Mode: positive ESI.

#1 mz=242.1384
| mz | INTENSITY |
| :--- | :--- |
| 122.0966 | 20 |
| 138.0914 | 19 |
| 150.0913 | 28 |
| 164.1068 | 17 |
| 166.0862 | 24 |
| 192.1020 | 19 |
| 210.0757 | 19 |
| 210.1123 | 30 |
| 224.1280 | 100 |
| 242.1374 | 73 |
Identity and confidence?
Mass differences fit H2O to 224.1280, CH4O to 210.1123. Fragments with one fitting formula: 138.0914 C8H12NO+, 122.0966 C8H12N+. No confident formula. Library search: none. Retention time: 248 s.

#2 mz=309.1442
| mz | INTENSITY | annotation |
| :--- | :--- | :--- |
| 86.0970 | 41 | C5H12N+ |
| 136.0757 | 22 | C8H10NO+ |
| 179.0697 | 21 |  |
| 196.0968 | 39 | C10H14NO3+ |
| 249.1225 | 17 |  |
| 277.1190 | 46 | C14H17N2O4+ |
| 277.1546 | 26 |  |
| 291.1325 | 28 |  |
| 292.1187 | 21 | C15H18NO5+ |
| 309.1449 | 100 | precursor |
Identity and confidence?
Likely formula C15H20N2O5 ([M+H]+, ion C15H21N2O5+). Likely class: Carboxylic acids and derivatives. Retention time: 248 s.

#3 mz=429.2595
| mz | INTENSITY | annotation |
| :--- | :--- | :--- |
| 99.0446 | 45 | C5H7O2+ |
| 101.0602 | 100 | C5H9O2+ |
| 102.0637 | 27 |  |
| 348.1133 | 26 |  |
| 376.1481 | 25 |  |
| 393.2387 | 51 | C21H33N2O5+ |
| 394.1183 | 30 |  |
| 394.1624 | 47 |  |
| 411.2498 | 97 | C21H35N2O6+ |
| 412.1703 | 39 |  |
What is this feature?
Likely formula C21H36N2O7 ([M+H]+, ion C21H37N2O7+). A better scan would help confirm this. Retention time: 249 s.

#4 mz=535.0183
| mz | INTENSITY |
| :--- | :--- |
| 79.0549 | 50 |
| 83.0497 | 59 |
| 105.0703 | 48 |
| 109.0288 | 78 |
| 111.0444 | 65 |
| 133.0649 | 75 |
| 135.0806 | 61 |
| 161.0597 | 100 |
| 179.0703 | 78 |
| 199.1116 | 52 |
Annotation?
Fragments with one fitting formula: 135.0806 C9H11O+, 111.0444 C6H7O2+, 109.0288 C6H5O2+, 105.0703 C8H9+, 83.0497 C5H7O+, 79.0549 C6H7+. No confident formula. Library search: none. Retention time: 250 s.

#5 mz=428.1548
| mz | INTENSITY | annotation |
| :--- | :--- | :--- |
| 85.0290 | 13 | C4H5O2+ |
| 99.0445 | 35 | C5H7O2+ |
| 101.0601 | 100 | C5H9O2+ |
| 127.0393 | 12 | C6H7O3+ |
| 129.0912 | 32 | C7H13O2+ |
| 143.0703 | 15 | C7H11O3+ |
| 175.0967 | 14 | C8H15O4+ |
| 375.1441 | 13 |  |
| 393.1172 | 16 |  |
| 393.1553 | 16 |  |
Best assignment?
Likely formula C19H22O10 ([M+NH4]+, ion C19H26NO10+). A better scan would help confirm this. Retention time: 252 s.

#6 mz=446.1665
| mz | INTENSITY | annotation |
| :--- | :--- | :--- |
| 287.0917 | 60 | C16H15O5+ |
| 305.1022 | 57 | C16H17O6+ |
| 333.0971 | 72 | C17H17O7+ |
| 347.1122 | 64 |  |
| 351.1071 | 70 |  |
| 365.1232 | 91 | C18H21O8+ |
| 379.0987 | 57 |  |
| 393.1105 | 72 |  |
| 393.1629 | 55 | C16H27NO10+• |
| 411.1226 | 100 |  |
Annotation?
Ion formula probably C19H28NO11+. Retention time: 253 s.

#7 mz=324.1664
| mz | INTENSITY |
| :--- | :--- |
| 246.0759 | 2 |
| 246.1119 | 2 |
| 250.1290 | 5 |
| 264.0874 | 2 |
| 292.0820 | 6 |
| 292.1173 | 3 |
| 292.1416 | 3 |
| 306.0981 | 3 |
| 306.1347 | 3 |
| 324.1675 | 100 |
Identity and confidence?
Mass differences fit CH4O to 292.1416. No confident formula. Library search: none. Retention time: 254 s.

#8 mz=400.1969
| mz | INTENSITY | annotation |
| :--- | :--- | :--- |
| 259.0966 | 34 |  |
| 305.1020 | 36 | C16H17O6+ |
| 319.1176 | 61 | C17H19O6+ |
| 337.1283 | 51 | C17H21O7+ |
| 347.1121 | 56 |  |
| 347.1495 | 50 | C19H23O6+ |
| 351.1085 | 32 |  |
| 365.1227 | 100 |  |
| 365.1606 | 48 | C19H25O7+ |
| 383.1304 | 64 |  |
What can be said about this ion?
Likely formula C19H26O8 ([M+NH4]+, ion C19H30NO8+). Retention time: 255 s.

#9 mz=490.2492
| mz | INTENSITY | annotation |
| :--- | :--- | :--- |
| 75.0447 | 81 | C3H7O2+ |
| 89.0602 | 26 | C4H9O2+ |
| 99.0444 | 22 | C5H7O2+ |
| 117.0549 | 100 | C5H9O3+ |
| 129.0548 | 42 | C6H9O3+ |
| 131.0704 | 26 | C6H11O3+ |
| 135.0653 | 41 | C5H11O4+ |
| 159.0653 | 75 | C7H11O4+ |
| 173.0813 | 28 | C8H13O4+ |
| 265.1279 | 25 |  |
What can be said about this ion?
Likely formula C19H36O13 ([M+NH4]+, ion C19H40NO13+). Retention time: 258 s.

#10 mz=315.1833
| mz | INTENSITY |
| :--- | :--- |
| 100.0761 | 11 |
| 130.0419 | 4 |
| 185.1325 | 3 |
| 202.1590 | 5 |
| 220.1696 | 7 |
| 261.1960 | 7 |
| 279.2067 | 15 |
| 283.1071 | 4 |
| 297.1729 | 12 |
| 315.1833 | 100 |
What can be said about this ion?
Mass differences fit H2O to 297.1729, HCl to 279.2067. Fragments with one fitting formula: 100.0761 C5H10NO+. Tentative formulas, best first: C16H28ClN2O2+ (95% of fragment height). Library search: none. Retention time: 258 s.

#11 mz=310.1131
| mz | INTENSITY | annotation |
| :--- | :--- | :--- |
| 103.0394 | 100 | C4H7O3+ |
| 113.0236 | 21 | C5H5O3+ |
| 131.0340 | 20 | C5H7O4+ |
| 163.0602 | 40 | C6H11O5+ |
| 169.0496 | 17 | C8H9O4+ |
| 232.0965 | 8 |  |
| 250.1067 | 11 |  |
| 278.1033 | 9 |  |
| 292.1188 | 13 |  |
| 293.1451 | 8 |  |
Annotation?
Likely formula C11H16O9 ([M+NH4]+, ion C11H20NO9+). Retention time: 259 s.

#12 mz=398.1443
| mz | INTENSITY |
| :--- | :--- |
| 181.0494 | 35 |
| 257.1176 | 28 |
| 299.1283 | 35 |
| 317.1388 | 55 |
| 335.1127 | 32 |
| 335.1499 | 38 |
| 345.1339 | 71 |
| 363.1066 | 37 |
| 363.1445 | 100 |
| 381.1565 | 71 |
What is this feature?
Ion formula C18H24NO9+; adduct and structure open. Retention time: 261 s.

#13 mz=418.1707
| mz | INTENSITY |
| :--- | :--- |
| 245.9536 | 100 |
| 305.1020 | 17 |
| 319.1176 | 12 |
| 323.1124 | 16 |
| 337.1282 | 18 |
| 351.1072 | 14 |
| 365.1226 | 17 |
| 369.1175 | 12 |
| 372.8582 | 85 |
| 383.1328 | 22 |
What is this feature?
Likely formula C18H24O10 ([M+NH4]+, ion C18H28NO10+). Retention time: 265 s.

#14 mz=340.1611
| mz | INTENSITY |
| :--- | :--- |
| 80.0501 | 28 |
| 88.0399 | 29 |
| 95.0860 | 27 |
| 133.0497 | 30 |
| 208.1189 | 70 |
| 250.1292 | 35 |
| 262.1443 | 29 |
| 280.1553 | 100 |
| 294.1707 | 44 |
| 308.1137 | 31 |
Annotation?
Mass differences fit C5H8O4 to 208.1189. Fragments with one fitting formula: 95.0860 C7H11+, 88.0399 C3H6NO2+, 80.0501 C5H6N+. No confident formula. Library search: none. Retention time: 267 s.

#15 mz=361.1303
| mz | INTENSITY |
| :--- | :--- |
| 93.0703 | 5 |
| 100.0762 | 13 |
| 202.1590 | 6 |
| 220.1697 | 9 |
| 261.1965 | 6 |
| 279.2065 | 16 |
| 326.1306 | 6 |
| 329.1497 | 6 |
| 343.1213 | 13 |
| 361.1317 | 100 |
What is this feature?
Mass differences fit H2O to 343.1213. Fragments with one fitting formula: 100.0762 C5H10NO+, 93.0703 C7H9+. No confident formula. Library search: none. Retention time: 268 s.

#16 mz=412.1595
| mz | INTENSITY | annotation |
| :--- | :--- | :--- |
| 175.0603 | 100 | C7H11O5+ |
| 313.1436 | 27 |  |
| 331.1175 | 28 | C18H19O6+ |
| 331.1545 | 29 |  |
| 349.1287 | 35 | C18H21O7+ |
| 359.1497 | 45 |  |
| 377.1225 | 56 |  |
| 377.1611 | 55 |  |
| 395.1350 | 46 | C19H23O9+ |
| 395.1727 | 33 |  |
Identity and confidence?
Ion formula probably C19H26NO9+. Retention time: 273 s.

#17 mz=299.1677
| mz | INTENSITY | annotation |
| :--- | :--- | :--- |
| 81.0704 | 19 | C6H9+ |
| 93.0704 | 16 | C7H9+ |
| 95.0860 | 18 | C7H11+ |
| 107.0858 | 14 | C8H11+ |
| 123.1171 | 13 | C9H15+ |
| 143.0162 | 17 | C6H7O2S+ |
| 173.1325 | 21 | C13H17+ |
| 179.0701 | 12 | C10H11O3+ |
| 239.0896 | 13 |  |
| 299.1685 | 100 | precursor |
Identity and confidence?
Ion formula probably C16H27O3S+. A better scan would help confirm this. Retention time: 274 s.

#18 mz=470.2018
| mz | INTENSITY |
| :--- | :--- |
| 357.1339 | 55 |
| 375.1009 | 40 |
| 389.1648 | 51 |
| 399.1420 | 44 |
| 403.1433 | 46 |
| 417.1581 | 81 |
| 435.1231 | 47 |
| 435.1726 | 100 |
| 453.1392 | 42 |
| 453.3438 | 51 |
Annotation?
Ion formula C22H32NO10+; adduct and structure open. Retention time: 276 s.

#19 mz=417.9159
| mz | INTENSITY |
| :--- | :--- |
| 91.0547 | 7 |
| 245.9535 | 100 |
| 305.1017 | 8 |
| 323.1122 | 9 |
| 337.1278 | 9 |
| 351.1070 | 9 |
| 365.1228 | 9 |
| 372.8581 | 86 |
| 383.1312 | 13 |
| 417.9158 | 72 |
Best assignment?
Reads as inorganic or metal-containing ion. A better scan would help confirm this. Retention time: 276 s.

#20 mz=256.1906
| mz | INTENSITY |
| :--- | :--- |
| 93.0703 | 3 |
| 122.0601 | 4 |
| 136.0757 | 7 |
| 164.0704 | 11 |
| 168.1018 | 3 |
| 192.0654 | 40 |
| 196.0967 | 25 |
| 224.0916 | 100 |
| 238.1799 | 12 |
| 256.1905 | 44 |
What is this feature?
Ion formula probably C14H26NO3+. The call may need more than this one scan. Much of the strong signal is not assigned to this ion. Retention time: 281 s.

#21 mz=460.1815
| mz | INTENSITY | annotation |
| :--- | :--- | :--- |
| 319.1177 | 56 | C17H19O6+ |
| 329.1015 | 55 |  |
| 347.1122 | 93 |  |
| 361.1283 | 60 | C19H21O7+ |
| 365.1230 | 86 | C18H21O8+ |
| 375.1042 | 63 |  |
| 379.1385 | 81 |  |
| 393.1151 | 84 |  |
| 407.1269 | 84 |  |
| 425.1400 | 100 |  |
Which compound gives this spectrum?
Likely formula C20H26O11 ([M+NH4]+, ion C20H30NO11+). Retention time: 283 s.

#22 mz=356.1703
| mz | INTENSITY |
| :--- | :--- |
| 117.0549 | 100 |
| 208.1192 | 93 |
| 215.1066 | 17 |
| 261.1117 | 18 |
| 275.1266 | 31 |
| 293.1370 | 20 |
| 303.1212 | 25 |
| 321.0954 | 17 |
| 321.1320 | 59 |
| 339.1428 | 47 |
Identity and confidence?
Ion formula C17H26NO7+; adduct and structure open. Retention time: 284 s.

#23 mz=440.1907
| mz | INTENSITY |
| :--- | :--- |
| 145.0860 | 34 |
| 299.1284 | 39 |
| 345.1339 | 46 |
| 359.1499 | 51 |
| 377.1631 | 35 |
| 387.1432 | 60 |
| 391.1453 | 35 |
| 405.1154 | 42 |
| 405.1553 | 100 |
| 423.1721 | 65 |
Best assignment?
Mass differences fit H2O + NH3 to 405.1553. Fragments with one fitting formula: 145.0860 C7H13O3+. No confident formula. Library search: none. Retention time: 286 s.

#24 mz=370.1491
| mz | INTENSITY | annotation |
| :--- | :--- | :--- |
| 275.0917 | 35 | C15H15O5+ |
| 289.1075 | 41 | C16H17O5+ |
| 289.1439 | 52 |  |
| 307.1181 | 48 | C16H19O6+ |
| 317.1387 | 66 |  |
| 335.1124 | 79 | C17H19O7+ |
| 335.1495 | 100 |  |
| 338.1238 | 46 | C16H20NO7+ |
| 353.1230 | 59 | C17H21O8+ |
| 353.1605 | 64 |  |
Which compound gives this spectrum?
Ion formula C17H24NO8+; adduct and structure open. Retention time: 289 s.

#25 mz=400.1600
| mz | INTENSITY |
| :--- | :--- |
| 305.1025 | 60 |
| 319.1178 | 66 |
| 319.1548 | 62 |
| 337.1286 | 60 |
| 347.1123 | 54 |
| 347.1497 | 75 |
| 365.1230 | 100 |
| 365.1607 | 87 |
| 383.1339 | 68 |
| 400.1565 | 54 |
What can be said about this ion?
Mass differences fit NH3 to 383.1339, H2O + NH3 to 365.1230. No confident formula. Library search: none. Retention time: 291 s.

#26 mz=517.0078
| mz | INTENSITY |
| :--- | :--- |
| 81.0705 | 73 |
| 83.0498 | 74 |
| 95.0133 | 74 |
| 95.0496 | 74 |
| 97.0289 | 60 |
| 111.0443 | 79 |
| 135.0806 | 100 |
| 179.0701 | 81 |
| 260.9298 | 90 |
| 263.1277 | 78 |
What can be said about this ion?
Fragments with one fitting formula: 135.0806 C9H11O+, 111.0443 C6H7O2+, 97.0289 C5H5O2+, 95.0496 C6H7O+, 95.0133 C5H3O2+, 83.0498 C5H7O+, 81.0705 C6H9+. No confident formula. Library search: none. Retention time: 292 s.

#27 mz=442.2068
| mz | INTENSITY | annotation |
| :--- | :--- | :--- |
| 347.1127 | 67 | C18H19O7+ |
| 361.1278 | 63 |  |
| 375.1071 | 52 |  |
| 379.1389 | 61 | C19H23O8+ |
| 389.1212 | 50 |  |
| 389.1606 | 76 | C21H25O7+ |
| 393.1112 | 48 |  |
| 407.1330 | 100 |  |
| 407.1721 | 74 | C21H27O8+ |
| 425.1354 | 66 |  |
Identity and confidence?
Likely formula C21H28O9 ([M+NH4]+, ion C21H32NO9+). Retention time: 294 s.

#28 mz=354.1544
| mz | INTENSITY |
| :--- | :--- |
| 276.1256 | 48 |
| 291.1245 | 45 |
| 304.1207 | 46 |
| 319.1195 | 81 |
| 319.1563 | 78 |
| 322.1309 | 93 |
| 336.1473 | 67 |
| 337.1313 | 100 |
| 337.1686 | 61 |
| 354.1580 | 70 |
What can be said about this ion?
Ion formula C17H24NO7+; adduct and structure open. A better scan would help confirm this. Retention time: 295 s.

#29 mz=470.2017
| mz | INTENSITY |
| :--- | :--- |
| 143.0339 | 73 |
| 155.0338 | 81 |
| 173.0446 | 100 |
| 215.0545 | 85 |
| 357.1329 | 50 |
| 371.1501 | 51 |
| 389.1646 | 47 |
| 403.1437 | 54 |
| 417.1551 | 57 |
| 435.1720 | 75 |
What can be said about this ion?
Likely formula C22H28O10 ([M+NH4]+, ion C22H32NO10+). Retention time: 297 s.

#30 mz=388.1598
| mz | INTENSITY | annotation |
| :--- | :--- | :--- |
| 247.0962 | 54 |  |
| 275.0913 | 57 | C15H15O5+ |
| 293.1020 | 77 | C15H17O6+ |
| 307.1176 | 58 | C16H19O6+ |
| 321.0966 | 61 |  |
| 325.1278 | 71 |  |
| 335.1489 | 60 |  |
| 339.1075 | 48 | C16H19O8+ |
| 353.1227 | 100 |  |
| 353.1600 | 60 |  |
Best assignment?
Likely formula C17H22O9 ([M+NH4]+, ion C17H26NO9+). Likely class: Prenol lipids. Retention time: 299 s.

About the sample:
Source given for the study: environmental samples
MS platform: Q Exactive
Sample: setting: California Current Ecosystem, open ocean; extract: solid-phase extraction, PPL cartridge; material: seawater dissolved organic matter
Study: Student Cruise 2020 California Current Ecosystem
Tags: DOM, Ocean, CCE
Repository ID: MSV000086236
